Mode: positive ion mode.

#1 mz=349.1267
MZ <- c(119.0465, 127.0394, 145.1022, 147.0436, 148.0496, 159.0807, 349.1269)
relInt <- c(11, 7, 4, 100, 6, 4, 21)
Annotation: Ion formula probably C16H22NaO7+. (p = 0.84). Retention 4.2 min.
Peak assignments: 119.0465 C6H8NaO+; 127.0394 C6H7O3+; 147.0436 C9H7O2+; 159.0807 C11H11O+ (C5H11NaO6 lost); 349.1269 C16H22NaO7+ (precursor)

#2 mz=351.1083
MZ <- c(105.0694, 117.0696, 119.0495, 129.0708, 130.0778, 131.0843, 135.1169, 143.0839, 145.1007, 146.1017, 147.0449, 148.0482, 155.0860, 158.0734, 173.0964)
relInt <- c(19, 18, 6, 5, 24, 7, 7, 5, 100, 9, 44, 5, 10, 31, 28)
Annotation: Ion formula probably C17H19O8+. (p = 0.79). Retention 4.2 min.
Peak assignments: 105.0694 C8H9+; 117.0696 C9H9+; 119.0495 C8H7O+; 129.0708 C10H9+; 130.0778 C10H10+•; 135.1169 C10H15+; 145.1007 C11H13+; 147.0449 C9H7O2+; 155.0860 C12H11+ (C5H8O8 lost); 158.0734 C11H10O+•; 173.0964 C12H13O+ (C5H6O7 lost)

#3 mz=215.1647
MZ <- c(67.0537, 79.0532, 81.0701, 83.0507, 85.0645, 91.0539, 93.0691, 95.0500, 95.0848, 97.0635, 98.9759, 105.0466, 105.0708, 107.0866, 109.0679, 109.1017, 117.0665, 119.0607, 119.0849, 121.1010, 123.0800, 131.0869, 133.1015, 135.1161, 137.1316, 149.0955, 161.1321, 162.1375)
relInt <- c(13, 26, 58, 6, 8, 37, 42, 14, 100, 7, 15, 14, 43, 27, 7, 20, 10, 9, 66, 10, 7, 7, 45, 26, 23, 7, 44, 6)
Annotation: Ion C12H23O3+, likely [M+H]+ of C12H22O3; structure open. (p = 0.82). Retention 4.3 min.
Peak assignments: 67.0537 C5H7+ (C7H16O3 lost); 79.0532 C6H7+ (C6H16O3 lost); 81.0701 C6H9+ (C6H14O3 lost); 85.0645 C5H9O+ (C7H14O2 lost); 91.0539 C7H7+ (C5H16O3 lost); 93.0691 C7H9+ (C5H14O3 lost); 95.0500 C6H7O+ (C6H16O2 lost); 95.0848 C7H11+ (C5H12O3 lost); 105.0708 C8H9+ (C4H14O3 lost); 109.1017 C8H13+ (C4H10O3 lost); 119.0849 C9H11+ (C3H12O3 lost); 121.1010 C9H13+ (C3H10O3 lost); 133.1015 C10H13+ (C2H10O3 lost); 135.1161 C10H15+ (C2H8O3 lost); 137.1316 C10H17+ (C2H6O3 lost); 149.0955 C10H13O+ (C2H10O2 lost); 161.1321 C12H17+ (3 H2O lost)

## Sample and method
Source given for the study: food metagenome
MS platform: maXis
Sample metadata: setting: solid material, frozen; extract: ethanol-water (19:1); method: C18 reverse phase UHPLC, ESI positive, Bruker maXis impact HD; material: Peach_raw; food category: food_source_plant
Study: GFOP - Food - Beverage - Data set 1
